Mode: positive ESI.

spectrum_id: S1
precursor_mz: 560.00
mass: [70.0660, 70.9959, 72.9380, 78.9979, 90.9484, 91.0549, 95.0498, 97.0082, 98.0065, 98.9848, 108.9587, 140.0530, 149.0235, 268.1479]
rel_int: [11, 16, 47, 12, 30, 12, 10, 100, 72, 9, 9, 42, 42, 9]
Reads as inorganic or metal-containing ion. A better scan would help confirm this. It comes off at 29.2 min.

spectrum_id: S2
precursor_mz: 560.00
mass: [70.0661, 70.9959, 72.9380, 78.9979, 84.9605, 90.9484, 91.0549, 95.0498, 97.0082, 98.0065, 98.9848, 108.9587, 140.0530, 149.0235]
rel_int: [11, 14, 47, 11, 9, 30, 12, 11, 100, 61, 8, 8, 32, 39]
Reads as inorganic or metal-containing ion. A better scan would help confirm this. It comes off at 29.2 min.

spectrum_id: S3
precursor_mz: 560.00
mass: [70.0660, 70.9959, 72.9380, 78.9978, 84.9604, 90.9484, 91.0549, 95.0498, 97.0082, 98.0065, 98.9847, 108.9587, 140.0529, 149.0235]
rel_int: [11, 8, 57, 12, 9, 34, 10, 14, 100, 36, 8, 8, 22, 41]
Reads as inorganic or metal-containing ion. A better scan would help confirm this. It comes off at 29.3 min.

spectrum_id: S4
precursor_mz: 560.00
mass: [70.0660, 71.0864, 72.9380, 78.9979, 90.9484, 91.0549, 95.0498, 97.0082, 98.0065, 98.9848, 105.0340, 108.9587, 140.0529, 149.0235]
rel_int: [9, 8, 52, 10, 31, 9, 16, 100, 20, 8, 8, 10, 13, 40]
Reads as inorganic or metal-containing ion. A better scan would help confirm this. It comes off at 29.3 min.

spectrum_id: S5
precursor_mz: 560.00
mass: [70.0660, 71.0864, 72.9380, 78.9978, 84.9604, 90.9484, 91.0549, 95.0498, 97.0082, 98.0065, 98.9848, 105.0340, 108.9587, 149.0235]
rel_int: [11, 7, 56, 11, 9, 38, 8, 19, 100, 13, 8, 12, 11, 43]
Reads as inorganic or metal-containing ion. A better scan would help confirm this. It comes off at 29.3 min.

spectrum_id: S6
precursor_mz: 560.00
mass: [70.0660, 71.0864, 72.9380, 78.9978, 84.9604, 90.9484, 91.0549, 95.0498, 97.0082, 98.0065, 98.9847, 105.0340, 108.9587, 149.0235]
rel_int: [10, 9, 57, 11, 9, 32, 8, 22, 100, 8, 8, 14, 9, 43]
Reads as inorganic or metal-containing ion. A better scan would help confirm this. It comes off at 29.3 min.

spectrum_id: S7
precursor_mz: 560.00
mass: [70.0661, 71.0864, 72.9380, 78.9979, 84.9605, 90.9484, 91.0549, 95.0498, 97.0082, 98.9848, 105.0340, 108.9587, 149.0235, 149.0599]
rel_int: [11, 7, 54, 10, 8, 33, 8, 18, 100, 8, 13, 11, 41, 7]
Reads as inorganic or metal-containing ion. A better scan would help confirm this. It comes off at 29.3 min.

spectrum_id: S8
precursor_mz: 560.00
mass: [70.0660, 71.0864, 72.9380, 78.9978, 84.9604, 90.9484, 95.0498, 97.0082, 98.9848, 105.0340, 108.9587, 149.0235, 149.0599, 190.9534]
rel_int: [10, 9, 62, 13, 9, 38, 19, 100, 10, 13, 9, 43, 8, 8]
Reads as inorganic or metal-containing ion. A better scan would help confirm this. It comes off at 29.4 min.

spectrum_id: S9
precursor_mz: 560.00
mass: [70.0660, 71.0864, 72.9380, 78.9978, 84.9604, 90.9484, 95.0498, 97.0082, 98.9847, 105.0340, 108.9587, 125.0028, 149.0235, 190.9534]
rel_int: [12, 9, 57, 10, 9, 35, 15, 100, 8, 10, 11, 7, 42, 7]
Reads as inorganic or metal-containing ion. A better scan would help confirm this. It comes off at 29.4 min.

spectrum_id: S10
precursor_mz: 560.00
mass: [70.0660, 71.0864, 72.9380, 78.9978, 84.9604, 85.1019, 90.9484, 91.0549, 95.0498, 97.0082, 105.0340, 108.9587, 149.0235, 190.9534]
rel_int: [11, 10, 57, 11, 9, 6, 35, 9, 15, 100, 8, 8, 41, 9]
Reads as inorganic or metal-containing ion. A better scan would help confirm this. It comes off at 29.4 min.

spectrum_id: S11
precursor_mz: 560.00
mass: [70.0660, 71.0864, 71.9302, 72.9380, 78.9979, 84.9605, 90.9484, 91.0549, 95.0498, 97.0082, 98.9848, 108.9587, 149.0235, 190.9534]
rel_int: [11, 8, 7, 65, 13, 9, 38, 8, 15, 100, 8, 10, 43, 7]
Reads as inorganic or metal-containing ion. A better scan would help confirm this. It comes off at 29.4 min.

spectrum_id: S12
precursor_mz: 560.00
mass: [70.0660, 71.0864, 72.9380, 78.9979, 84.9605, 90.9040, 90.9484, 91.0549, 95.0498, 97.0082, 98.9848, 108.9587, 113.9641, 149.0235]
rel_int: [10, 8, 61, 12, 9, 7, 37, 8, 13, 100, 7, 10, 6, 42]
Reads as inorganic or metal-containing ion. A better scan would help confirm this. It comes off at 29.4 min.

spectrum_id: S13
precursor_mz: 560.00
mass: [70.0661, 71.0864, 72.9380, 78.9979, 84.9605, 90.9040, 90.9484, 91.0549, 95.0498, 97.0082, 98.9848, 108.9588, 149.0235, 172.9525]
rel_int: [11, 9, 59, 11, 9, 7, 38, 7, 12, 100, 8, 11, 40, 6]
Reads as inorganic or metal-containing ion. A better scan would help confirm this. It comes off at 29.5 min.

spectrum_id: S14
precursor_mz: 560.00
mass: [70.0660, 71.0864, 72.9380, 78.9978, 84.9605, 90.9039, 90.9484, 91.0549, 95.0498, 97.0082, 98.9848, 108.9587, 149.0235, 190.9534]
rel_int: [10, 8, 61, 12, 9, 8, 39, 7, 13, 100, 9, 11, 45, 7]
Reads as inorganic or metal-containing ion. A better scan would help confirm this. It comes off at 29.5 min.

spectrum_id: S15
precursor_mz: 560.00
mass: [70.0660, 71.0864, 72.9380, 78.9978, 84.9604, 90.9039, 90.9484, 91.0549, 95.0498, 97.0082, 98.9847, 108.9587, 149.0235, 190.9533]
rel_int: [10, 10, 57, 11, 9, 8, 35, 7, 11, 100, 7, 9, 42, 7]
Reads as inorganic or metal-containing ion. A better scan would help confirm this. It comes off at 29.5 min.

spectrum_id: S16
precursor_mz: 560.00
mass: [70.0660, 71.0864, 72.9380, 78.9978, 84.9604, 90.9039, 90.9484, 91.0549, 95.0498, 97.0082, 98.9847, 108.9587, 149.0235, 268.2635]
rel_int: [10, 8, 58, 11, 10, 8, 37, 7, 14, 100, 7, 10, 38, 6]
Reads as inorganic or metal-containing ion. A better scan would help confirm this. It comes off at 29.5 min.

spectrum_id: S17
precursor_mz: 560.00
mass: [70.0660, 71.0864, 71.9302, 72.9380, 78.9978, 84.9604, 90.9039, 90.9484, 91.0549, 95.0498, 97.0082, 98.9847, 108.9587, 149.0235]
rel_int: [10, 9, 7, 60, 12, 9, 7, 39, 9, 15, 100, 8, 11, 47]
Reads as inorganic or metal-containing ion. A better scan would help confirm this. It comes off at 29.5 min.

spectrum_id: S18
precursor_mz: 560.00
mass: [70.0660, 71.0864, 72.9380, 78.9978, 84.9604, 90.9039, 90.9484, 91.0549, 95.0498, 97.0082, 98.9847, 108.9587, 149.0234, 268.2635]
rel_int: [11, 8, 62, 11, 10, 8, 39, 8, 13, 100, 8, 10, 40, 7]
Reads as inorganic or metal-containing ion. A better scan would help confirm this. It comes off at 29.6 min.

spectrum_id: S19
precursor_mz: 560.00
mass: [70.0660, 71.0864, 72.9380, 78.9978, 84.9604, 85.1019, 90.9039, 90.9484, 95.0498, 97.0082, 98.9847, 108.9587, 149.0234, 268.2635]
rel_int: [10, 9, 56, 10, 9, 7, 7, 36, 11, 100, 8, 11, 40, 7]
Reads as inorganic or metal-containing ion. A better scan would help confirm this. It comes off at 29.6 min.

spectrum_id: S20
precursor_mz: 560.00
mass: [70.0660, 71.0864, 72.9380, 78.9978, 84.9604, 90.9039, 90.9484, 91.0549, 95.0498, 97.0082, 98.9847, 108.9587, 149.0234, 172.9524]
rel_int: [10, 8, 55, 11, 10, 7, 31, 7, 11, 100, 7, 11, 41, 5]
Reads as inorganic or metal-containing ion. A better scan would help confirm this. It comes off at 29.6 min.

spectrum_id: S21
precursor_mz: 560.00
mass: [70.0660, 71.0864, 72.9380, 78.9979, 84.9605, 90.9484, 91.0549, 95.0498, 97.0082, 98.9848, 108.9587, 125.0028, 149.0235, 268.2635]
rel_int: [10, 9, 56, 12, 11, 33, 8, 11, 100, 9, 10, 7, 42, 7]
Reads as inorganic or metal-containing ion. A better scan would help confirm this. It comes off at 29.6 min.

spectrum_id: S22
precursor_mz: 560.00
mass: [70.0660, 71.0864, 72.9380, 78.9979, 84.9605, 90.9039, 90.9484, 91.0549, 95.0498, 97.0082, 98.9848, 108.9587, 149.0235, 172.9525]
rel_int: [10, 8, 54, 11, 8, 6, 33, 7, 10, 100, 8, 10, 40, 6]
Reads as inorganic or metal-containing ion. A better scan would help confirm this. It comes off at 29.7 min.

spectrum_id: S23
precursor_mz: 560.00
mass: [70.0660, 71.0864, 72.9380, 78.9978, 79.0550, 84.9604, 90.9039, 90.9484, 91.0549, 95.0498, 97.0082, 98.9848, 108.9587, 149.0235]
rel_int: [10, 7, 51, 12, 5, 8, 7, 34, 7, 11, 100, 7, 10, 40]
Reads as inorganic or metal-containing ion. A better scan would help confirm this. It comes off at 29.7 min.

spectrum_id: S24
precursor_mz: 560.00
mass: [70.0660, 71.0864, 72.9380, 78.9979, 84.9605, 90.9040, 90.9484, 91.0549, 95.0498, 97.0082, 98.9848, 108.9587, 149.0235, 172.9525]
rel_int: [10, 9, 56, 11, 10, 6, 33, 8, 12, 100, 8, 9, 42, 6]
Reads as inorganic or metal-containing ion. A better scan would help confirm this. It comes off at 29.7 min.

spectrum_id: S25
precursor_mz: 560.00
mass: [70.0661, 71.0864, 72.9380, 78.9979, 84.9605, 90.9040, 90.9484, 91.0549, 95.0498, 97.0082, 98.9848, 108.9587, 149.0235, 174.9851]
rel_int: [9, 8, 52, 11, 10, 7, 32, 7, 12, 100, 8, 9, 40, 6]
Reads as inorganic or metal-containing ion. A better scan would help confirm this. It comes off at 29.7 min.

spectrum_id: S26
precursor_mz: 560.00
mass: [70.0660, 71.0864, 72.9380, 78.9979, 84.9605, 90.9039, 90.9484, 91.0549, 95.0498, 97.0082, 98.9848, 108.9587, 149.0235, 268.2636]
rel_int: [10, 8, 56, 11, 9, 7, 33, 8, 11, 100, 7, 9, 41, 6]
Reads as inorganic or metal-containing ion. A better scan would help confirm this. It comes off at 29.7 min.

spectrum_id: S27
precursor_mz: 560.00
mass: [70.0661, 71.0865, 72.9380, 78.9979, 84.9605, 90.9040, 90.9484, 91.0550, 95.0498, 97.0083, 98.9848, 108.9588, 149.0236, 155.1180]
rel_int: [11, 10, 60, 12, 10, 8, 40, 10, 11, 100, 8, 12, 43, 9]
Reads as inorganic or metal-containing ion. A better scan would help confirm this. It comes off at 29.8 min.

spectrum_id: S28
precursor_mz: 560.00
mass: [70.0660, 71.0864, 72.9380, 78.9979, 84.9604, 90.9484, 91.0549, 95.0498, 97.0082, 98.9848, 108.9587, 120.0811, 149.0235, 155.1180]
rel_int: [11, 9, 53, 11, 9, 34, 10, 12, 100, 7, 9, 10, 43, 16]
Reads as inorganic or metal-containing ion. A better scan would help confirm this. It comes off at 29.8 min.

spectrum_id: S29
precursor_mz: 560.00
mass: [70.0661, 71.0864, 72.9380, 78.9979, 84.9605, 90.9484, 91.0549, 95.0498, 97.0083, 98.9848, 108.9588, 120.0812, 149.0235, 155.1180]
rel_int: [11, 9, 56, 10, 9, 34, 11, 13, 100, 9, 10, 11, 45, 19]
Reads as inorganic or metal-containing ion. A better scan would help confirm this. It comes off at 29.8 min.

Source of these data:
MS platform: Q Exactive
Run details: run type: standard
Study: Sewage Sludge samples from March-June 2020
